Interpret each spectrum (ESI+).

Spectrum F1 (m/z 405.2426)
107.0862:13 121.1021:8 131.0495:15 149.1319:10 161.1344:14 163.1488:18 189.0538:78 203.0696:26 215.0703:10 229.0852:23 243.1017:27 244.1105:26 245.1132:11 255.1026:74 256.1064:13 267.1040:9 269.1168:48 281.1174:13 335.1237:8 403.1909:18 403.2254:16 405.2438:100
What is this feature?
Candidate ion formulas, none certain: C27H33O3+ (score 0.75, explains 67%). Assuming C27H33O3+: assigned ions: 281.1174 C18H17O3+, 269.1168 C17H17O3+, 255.1026 C16H15O3+, 243.1017 C15H15O3+, 229.0852 C14H13O3+, 215.0703 C13H11O3+, 203.0696 C12H11O3+, 189.0538 C11H9O3+, 163.1488 C12H19+, 149.1319 C11H17+, 131.0495 C9H7O+, 107.0862 C8H11+. RT = 10.3 min

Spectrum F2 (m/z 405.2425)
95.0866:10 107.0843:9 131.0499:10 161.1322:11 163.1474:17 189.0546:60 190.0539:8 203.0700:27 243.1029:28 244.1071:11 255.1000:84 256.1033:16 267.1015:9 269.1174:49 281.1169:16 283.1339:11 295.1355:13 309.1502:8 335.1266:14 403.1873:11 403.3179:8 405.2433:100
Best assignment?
By mass alone: 163.1474 C12H19+, 161.1322 C12H17+. RT = 10.3 min

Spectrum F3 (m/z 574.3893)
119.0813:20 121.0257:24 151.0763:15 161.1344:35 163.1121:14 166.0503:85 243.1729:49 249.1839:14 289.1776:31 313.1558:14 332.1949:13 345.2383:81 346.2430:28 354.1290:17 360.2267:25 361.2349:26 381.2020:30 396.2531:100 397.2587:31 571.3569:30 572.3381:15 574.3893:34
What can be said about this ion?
By mass alone: 163.1121 C11H15O+, 119.0813 C4H11N2O2+. RT = 10.3 min

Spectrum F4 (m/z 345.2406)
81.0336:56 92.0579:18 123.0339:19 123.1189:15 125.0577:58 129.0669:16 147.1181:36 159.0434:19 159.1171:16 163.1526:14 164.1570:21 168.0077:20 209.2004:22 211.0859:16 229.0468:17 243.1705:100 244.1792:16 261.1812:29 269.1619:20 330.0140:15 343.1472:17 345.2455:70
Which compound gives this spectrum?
By mass alone: 81.0336 C5H5O+. RT = 10.2 min

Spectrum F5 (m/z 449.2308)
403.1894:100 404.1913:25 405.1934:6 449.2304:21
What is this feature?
Ion C26H34NaO5+, likely [M+Na]+ of C26H34O5; structure open. (p = 0.82). RT = 10.2 min.
Peak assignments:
- 403.1894 = C24H28NaO4+ (C2H6O lost)
- 449.2304 = C26H34NaO5+ (precursor)

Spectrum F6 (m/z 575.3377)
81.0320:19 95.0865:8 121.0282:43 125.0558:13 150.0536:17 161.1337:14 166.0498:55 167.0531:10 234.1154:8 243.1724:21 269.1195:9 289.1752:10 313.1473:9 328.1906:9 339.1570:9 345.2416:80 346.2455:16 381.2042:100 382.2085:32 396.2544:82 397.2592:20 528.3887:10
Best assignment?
Not annotated. RT = 10.3 min

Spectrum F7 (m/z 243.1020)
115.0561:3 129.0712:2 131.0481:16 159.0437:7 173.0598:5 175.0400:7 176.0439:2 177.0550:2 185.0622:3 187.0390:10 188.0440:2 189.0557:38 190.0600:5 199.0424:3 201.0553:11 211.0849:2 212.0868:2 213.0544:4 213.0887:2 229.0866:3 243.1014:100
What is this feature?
Composition C15H15O3+; not identified further. This scan alone may not settle the call. (p = 0.96). RT = 10.0 min.
Peak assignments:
- 131.0481 = C9H7O+ (C6H8O2 lost)
- 159.0437 = C10H7O2+ (C5H8O lost)
- 173.0598 = C11H9O2+ (C4H6O lost)
- 177.0550 = C10H9O3+ (C5H6 lost)
- 187.0390 = C11H7O3+ (C4H8 lost)
- 201.0553 = C12H9O3+ (C3H6 lost)
- 213.0544 = C13H9O3+ (C2H6 lost)
- 229.0866 = C14H13O3+ (CH2 lost)
- 243.1014 = C15H15O3+ (precursor)
Possible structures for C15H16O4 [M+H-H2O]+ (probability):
- Auraptenol, C=C(C)C(O)Cc1c(OC)ccc2ccc(=O)oc12 (0.13)
- Micromarin F, COc1ccc2ccc(=O)oc2c1CC=C(C)CO (0.03)
- none of these (0.84)

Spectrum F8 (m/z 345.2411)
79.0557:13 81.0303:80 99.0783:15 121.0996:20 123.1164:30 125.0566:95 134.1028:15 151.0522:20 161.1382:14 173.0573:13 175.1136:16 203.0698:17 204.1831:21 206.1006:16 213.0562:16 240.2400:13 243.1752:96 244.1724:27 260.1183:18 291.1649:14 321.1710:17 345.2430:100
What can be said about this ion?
By mass alone: 123.1164 C9H15+. RT = 10.2 min

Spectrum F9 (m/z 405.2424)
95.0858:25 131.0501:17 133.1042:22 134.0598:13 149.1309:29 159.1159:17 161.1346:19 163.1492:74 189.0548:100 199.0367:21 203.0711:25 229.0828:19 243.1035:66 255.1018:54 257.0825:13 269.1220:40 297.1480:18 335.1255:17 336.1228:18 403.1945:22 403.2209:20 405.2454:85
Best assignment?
By mass alone: 95.0858 C7H11+. RT = 10.3 min

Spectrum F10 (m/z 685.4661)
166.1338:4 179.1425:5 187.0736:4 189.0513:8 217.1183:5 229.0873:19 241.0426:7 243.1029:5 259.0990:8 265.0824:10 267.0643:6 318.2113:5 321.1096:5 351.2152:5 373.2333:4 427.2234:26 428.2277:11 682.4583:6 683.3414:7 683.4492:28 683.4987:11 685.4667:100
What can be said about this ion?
By mass alone: 166.1338 C9H16N3+. RT = 10.3 min

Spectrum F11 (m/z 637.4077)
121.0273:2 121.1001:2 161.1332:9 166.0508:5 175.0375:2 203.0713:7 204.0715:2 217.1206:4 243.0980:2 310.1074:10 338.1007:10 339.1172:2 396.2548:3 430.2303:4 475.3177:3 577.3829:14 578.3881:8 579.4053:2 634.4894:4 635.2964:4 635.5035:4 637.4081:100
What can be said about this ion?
Ion formula probably C37H58NaO7+. This scan alone may not settle the call. RT = 10.3 min

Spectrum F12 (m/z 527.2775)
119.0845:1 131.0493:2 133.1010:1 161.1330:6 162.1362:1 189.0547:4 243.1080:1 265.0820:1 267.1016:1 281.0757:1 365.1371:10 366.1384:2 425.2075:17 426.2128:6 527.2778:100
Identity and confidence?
By mass alone: 161.1330 C12H17+, 133.1010 C10H13+. RT = 10.2 min

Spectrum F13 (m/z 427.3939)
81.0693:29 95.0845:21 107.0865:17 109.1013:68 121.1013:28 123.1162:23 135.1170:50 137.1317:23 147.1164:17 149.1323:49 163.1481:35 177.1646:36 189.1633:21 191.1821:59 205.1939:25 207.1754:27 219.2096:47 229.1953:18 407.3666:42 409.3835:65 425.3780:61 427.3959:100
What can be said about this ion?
Neutral losses: H2O to 409.3835. Candidate ion formulas, none certain: C30H51O+ (score 0.95, explains 76%). Assuming C30H51O+: assigned ions: 409.3835 C30H49+, 229.1953 C17H25+, 219.2096 C16H27+, 205.1939 C15H25+, 189.1633 C14H21+, 177.1646 C13H21+, 163.1481 C12H19+, 149.1323 C11H17+, 147.1164 C11H15+, 137.1317 C10H17+, 135.1170 C10H15+, 123.1162 C9H15+, 121.1013 C9H13+, 109.1013 C8H13+, 95.0845 C7H11+, 81.0693 C6H9+. RT = 10.3 min

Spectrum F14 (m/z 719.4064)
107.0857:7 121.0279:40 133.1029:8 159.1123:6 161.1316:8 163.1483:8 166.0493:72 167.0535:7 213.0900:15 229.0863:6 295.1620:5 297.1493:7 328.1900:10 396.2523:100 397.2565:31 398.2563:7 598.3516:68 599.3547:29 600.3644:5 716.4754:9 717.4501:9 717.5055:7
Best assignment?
By mass alone: 163.1483 C12H19+, 161.1316 C12H17+, 107.0857 C8H11+. RT = 10.2 min

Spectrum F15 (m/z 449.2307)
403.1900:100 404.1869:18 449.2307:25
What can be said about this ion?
Ion formula probably C26H34NaO5+. This scan alone may not settle the call. RT = 10.2 min

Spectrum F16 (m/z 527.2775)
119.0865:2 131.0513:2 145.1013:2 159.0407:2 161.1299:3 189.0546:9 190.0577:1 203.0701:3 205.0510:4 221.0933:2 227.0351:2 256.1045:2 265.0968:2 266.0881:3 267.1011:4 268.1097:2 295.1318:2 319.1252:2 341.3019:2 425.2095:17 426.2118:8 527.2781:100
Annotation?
By mass alone: 145.1013 C11H13+. RT = 10.1 min

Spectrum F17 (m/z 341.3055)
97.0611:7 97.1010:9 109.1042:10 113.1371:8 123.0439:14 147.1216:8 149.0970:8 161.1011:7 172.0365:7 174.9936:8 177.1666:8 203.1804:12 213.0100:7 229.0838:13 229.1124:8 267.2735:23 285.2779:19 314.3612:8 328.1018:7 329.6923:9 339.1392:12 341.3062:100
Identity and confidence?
Ion formula probably C21H41O3+. RT = 10.3 min

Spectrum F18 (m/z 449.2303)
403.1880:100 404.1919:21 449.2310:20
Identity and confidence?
Ion C26H34NaO5+, likely [M+Na]+ of C26H34O5; structure open. (p = 0.82). RT = 10.1 min.
Peak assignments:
- 403.1880 = C24H28NaO4+ (C2H6O lost)
- 449.2310 = C26H34NaO5+ (precursor)

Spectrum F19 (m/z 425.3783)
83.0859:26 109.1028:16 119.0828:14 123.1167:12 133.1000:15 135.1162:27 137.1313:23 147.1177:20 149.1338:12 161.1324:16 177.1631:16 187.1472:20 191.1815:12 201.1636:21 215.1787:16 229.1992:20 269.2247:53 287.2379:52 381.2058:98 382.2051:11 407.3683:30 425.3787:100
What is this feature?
Composition C30H49O+; not identified further. RT = 10.1 min

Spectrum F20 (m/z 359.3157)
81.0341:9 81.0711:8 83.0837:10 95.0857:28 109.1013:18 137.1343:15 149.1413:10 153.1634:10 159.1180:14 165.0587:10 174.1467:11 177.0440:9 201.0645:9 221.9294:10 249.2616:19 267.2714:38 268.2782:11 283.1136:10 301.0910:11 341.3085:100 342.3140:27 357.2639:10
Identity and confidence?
Composition C21H43O4+; not identified further. RT = 10.3 min

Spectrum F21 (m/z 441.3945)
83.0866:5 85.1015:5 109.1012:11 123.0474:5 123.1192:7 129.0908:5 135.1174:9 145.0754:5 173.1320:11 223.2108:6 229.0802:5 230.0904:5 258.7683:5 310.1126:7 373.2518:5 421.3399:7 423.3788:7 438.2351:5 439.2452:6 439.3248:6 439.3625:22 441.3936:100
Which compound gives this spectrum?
Ion formula probably C27H53O4+. RT = 10.3 min

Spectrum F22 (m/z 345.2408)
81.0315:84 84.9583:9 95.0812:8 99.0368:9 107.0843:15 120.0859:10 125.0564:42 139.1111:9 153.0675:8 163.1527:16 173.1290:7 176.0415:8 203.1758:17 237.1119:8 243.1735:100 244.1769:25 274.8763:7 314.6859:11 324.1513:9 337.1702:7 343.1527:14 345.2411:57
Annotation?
Ion formula probably C20H34NaO3+. (p = 0.67). RT = 10.2 min.
Peak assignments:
- 81.0315 = C3H6NaO+
- 125.0564 = C5H10NaO2+
- 139.1111 = C9H15O+
- 243.1735 = C17H23O+ (C3H11NaO2 lost)
- 345.2411 = C20H34NaO3+ (precursor)

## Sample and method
Source: Citrus sinensis
Acquired on: maXis 4G
Preparation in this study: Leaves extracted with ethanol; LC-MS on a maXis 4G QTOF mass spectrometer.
Method: maXis 4G LC-MS
Material: leaf
Extract: ethanol
Dataset: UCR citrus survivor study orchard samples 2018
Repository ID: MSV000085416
